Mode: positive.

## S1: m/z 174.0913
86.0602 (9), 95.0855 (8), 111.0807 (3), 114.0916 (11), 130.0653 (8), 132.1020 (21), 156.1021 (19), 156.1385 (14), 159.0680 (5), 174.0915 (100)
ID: Best ion formula, uncertain: C11H12NO+. Retention time: 41 s.

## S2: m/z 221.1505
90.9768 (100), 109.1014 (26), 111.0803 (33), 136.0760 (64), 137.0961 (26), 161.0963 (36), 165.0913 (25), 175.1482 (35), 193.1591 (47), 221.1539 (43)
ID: Low-mass fragments fit 109.1014 C8H13+. Retention time: 42 s.

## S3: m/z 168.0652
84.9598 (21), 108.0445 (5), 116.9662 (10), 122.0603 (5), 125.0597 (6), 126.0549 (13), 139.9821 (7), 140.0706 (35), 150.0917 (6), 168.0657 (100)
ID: Ion C8H10NO3+, likely [M+H]+ of C8H9NO3; structure open. A better scan would help confirm this. Estimated probability 0.79. Retention time: 42 s.
Assigned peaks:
108.0445: C6H6NO+ (loss of C2H4O2)
122.0603: C7H8NO+ (loss of CH2O2)
125.0597: C7H9O2+ (loss of HNCO)
126.0549: C6H8NO2+ (loss of C2H2O)
140.0706: C7H10NO2+ (loss of CO)
168.0657: C8H10NO3+ precursor
Structure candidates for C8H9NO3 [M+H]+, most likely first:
4-Hydroxy-3-methoxybenzamide, COc1cc(C(N)=O)ccc1O, p=36%
3-hydroxy-4-methoxybenzamide, COc1ccc(C(N)=O)cc1O, p=10%
other, p=54%

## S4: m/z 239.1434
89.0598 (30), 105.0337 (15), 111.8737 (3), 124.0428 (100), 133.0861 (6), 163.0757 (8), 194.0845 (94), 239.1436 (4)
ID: Losses from the precursor: C2H7N to 194.0845. Low-mass fragments fit 89.0598 C4H9O2+. Possible markers: 89.0598 (polyethylene glycol unit). Retention time: 44 s.

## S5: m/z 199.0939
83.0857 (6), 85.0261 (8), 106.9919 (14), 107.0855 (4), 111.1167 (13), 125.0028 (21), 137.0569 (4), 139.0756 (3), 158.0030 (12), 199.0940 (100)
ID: Best ion formula, uncertain: C8H16NaO4+. Retention time: 44 s.

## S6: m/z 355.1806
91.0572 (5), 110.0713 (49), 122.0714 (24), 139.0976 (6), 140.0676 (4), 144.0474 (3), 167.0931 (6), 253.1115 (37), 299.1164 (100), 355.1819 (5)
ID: Low-mass fragments fit 139.0976 C6H11N4+. Tentative formulas, best first: C16H27N4O3S+, score 0.10. Retention time: 45 s.

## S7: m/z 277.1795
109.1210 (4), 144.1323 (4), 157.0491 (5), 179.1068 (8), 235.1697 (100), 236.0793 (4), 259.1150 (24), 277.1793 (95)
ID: Best ion formula, uncertain: C17H25O3+. Estimated probability 0.89. Retention time: 46 s.
Assigned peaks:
179.1068: C11H15O2+ (loss of C6H10O)
235.1697: C15H23O2+ (loss of C2H2O)
277.1793: C17H25O3+ precursor
Structure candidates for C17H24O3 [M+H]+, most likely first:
CCC1(CC)C(=O)CC1c1cc(OC)c(OC)cc1C, p=12%
other, p=88%

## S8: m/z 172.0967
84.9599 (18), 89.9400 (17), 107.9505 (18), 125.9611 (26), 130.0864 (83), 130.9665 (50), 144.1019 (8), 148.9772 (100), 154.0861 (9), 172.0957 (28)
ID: The ion is C8H14NO3+. A better scan would help confirm this. Much of the strong signal is not assigned to this ion. Retention time: 49 s.

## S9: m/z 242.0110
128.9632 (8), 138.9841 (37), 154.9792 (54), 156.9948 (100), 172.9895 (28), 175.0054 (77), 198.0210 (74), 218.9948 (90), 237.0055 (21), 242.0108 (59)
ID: Reads as iron adduct ion (FeC8H12NO4+). Estimated probability 0.91. Retention time: 50 s.

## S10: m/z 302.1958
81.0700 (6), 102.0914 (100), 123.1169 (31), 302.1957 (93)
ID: Tentatively CC1(C)CC(OC(=O)CCC(=O)O)CC(C)(C)N1CCO (C15H27NO5, [M+H]+). Estimated probability 0.65. Retention time: 51 s.
Assigned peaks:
81.0700: C6H9+
102.0914: C5H12NO+
123.1169: C9H15+ (loss of C6H13NO5)
302.1957: C15H28NO5+ precursor
Structure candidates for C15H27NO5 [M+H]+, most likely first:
CC1(C)CC(OC(=O)CCC(=O)O)CC(C)(C)N1CCO, p=65%
CC1(C)CC(O)CC(C)(C)N1CCOC(=O)CCC(=O)O, p=5%
CCON1C(C)(C)CC(OC(=O)CCC(=O)O)CC1(C)C, p=4%
CC(O)N1C(C)(C)CC(OC(=O)CCC(=O)O)CC1(C)C, p=3%
other, p=23%

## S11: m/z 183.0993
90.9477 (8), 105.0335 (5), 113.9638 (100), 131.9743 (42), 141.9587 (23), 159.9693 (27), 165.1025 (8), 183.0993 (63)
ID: Reads as inorganic or metal-containing ion. Estimated probability 0.80. Retention time: 53 s.

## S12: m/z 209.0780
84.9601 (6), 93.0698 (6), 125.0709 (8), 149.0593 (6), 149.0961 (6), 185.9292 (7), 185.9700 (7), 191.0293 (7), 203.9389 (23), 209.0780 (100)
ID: Low-mass fragments fit 93.0698 C7H9+. Retention time: 54 s.

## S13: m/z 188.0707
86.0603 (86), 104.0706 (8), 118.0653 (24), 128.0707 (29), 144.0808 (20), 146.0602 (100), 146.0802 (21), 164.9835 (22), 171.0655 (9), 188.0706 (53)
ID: The ion is C11H10NO2+. Retention time: 63 s.

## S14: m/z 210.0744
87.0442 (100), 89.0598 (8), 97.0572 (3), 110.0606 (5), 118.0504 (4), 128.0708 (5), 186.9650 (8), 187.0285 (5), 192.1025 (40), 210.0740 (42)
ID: Low-mass fragments fit 89.0598 C4H9O2+, 87.0442 C4H7O2+. Retention time: 64 s.

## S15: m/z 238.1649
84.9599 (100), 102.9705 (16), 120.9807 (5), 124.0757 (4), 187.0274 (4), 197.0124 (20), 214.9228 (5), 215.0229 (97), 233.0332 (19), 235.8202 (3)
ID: Best ion formula, uncertain: C10H24NO5+. Another ion of the same compound would help confirm this. Much of the strong signal is not assigned to this ion. Retention time: 65 s.

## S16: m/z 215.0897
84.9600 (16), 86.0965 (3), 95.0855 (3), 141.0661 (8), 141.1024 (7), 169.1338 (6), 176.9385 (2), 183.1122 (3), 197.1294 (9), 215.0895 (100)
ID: Low-mass fragments fit 95.0855 C7H11+. Retention time: 69 s.

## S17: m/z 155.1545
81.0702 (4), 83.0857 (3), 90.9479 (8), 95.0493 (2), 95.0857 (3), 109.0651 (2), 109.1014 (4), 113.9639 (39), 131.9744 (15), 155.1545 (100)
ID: Low-mass fragments fit 109.1014 C8H13+, 95.0857 C7H11+, 83.0857 C6H11+, 81.0702 C6H9+. Retention time: 70 s.

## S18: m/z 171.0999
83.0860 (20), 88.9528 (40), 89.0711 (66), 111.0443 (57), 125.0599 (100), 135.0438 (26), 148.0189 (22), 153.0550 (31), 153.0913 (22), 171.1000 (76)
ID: Unassigned. Retention time: 70 s.

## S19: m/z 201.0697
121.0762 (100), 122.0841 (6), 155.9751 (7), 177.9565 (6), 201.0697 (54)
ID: Best ion formula, uncertain: C8H13N2O2S+. Estimated probability 0.67. Retention time: 71 s.
Assigned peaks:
121.0762: C7H9N2+ (loss of CH4O2S)
201.0697: C8H13N2O2S+ precursor

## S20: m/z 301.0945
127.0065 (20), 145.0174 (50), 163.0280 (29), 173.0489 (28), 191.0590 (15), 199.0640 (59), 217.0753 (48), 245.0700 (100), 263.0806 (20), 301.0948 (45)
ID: Tentative formulas, best first: C13H18ClN2O4+, score 0.24. Retention time: 76 s.

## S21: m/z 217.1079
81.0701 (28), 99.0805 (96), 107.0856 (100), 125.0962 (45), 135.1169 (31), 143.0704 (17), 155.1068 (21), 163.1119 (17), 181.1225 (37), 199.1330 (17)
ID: Best ion formula, uncertain: C10H17O5+. A better scan would help confirm this. Estimated probability 0.85. Retention time: 76 s.
Assigned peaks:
81.0701: C6H9+ (loss of C4H8O5)
99.0805: C6H11O+ (loss of C4H6O4)
107.0856: C8H11+ (loss of C2H6O5)
125.0962: C8H13O+ (loss of C2H4O4)
143.0704: C7H11O3+ (loss of C3H6O2)
155.1068: C9H15O2+ (loss of CH2O3)
Structure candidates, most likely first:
Lactone G (AA-DEG), O=C1CCCCC(=O)OCCOCCO1 as [M+H]+, p=30%
bis(2-hydroxyethyl) hexanedioate, O=C(CCCCC(=O)OCCO)OCCO as [M+H-H2O]+, p=8%
6-[2-(2-hydroxyethoxy)ethoxy]-6-oxohexanoic acid, O=C(O)CCCCC(=O)OCCOCCO as [M+H-H2O]+, p=7%
other, p=55%

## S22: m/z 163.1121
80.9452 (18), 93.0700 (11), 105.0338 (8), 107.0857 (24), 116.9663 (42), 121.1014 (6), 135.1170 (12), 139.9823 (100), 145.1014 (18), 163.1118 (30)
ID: Best ion formula, uncertain: C11H15O+. Much of the strong signal is not assigned to this ion. Retention time: 78 s.

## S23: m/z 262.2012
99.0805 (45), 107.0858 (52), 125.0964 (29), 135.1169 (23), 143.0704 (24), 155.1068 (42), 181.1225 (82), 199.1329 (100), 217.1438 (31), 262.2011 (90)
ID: Ion C13H28NO4+, likely [M+NH4]+ of C13H24O4; structure open. Estimated probability 0.77. Retention time: 79 s.
Assigned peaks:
99.0805: C6H11O+ (loss of C7H17NO3)
107.0858: C8H11+ (loss of C5H17NO4)
125.0964: C8H13O+ (loss of C5H15NO3)
135.1169: C10H15+ (loss of C3H13NO4)
143.0704: C7H11O3+ (loss of C6H17NO)
181.1225: C11H17O2+ (loss of C2H11NO2)
199.1329: C11H19O3+ (loss of C2H9NO)
217.1438: C11H21O4+ (loss of C2H7N)
262.2011: C13H28NO4+ precursor

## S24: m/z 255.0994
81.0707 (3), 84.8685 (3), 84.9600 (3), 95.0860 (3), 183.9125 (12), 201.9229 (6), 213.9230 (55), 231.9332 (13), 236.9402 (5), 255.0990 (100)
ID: The ion is C11H20KO4+. Another ion of the same compound would help confirm this. Retention time: 81 s.

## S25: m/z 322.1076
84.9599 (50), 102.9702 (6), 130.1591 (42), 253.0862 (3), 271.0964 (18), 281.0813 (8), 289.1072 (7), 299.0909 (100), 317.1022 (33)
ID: Reads as calcium adduct ion (CaC13H20N3O4+). Estimated probability 0.53. Retention time: 87 s.

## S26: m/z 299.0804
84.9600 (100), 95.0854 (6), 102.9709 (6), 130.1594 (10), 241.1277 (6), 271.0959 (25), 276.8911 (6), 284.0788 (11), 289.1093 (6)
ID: Best ion formula, uncertain: C14H16KN2O3+. Another ion of the same compound would help confirm this. Retention time: 87 s.

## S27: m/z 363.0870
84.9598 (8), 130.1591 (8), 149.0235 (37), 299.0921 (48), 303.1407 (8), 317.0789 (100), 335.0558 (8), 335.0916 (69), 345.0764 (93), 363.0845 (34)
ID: The ion is C21H15O6+. Estimated probability 0.98. Retention time: 87 s.
Assigned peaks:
149.0235: C8H5O3+
335.0558: C19H11O6+ (loss of C2H4)
335.0916: C20H15O5+ (loss of CO)
345.0764: C21H13O5+ (loss of H2O)
363.0845: C21H15O6+ precursor

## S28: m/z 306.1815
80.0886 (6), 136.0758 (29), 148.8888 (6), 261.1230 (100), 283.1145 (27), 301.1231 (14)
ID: Best ion formula, uncertain: C16H24N3O3+. Estimated probability 0.54. Retention time: 88 s.
Assigned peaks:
136.0758: C8H10NO+ (loss of C8H14N2O2)
261.1230: C14H17N2O3+ (loss of C2H7N)

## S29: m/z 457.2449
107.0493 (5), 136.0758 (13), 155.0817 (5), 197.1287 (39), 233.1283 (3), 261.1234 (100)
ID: [M+H]+ of C24H32N4O5; a weak lead is Mabetailiamide, CC(C)C1NC(=O)C2CCCN2C(=O)C(Cc2ccc(O)cc2)NC(=O)C2CCCN2C1=O or something close to it. Estimated probability 0.59. Retention time: 88 s.
Assigned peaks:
107.0493: C7H7O+
136.0758: C8H10NO+
155.0817: C7H11N2O2+
197.1287: C10H17N2O2+
261.1234: C14H17N2O3+ (loss of C10H16N2O2)
Structure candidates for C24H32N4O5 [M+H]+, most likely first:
Mabetailiamide, CC(C)C1NC(=O)C2CCCN2C(=O)C(Cc2ccc(O)cc2)NC(=O)C2CCCN2C1=O, p=59%
other, p=41%

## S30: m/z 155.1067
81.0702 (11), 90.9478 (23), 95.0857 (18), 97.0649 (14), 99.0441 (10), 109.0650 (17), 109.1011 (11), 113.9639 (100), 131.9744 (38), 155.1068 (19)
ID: Best ion formula, uncertain: C9H15O2+. Much of the strong signal is not assigned to this ion. Retention time: 89 s.

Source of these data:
Species: Amycolatopsis
Mass spectrometer: Q-Exactive
Study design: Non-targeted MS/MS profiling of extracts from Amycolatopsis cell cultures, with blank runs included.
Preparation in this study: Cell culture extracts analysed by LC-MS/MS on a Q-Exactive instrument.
Method: Q-Exactive LC-MS/MS
Material: cell culture extract
Project: Amycolatopsis Extracts
Keywords: Amycolatopsis, LC-MS/MS, extracts
Accession: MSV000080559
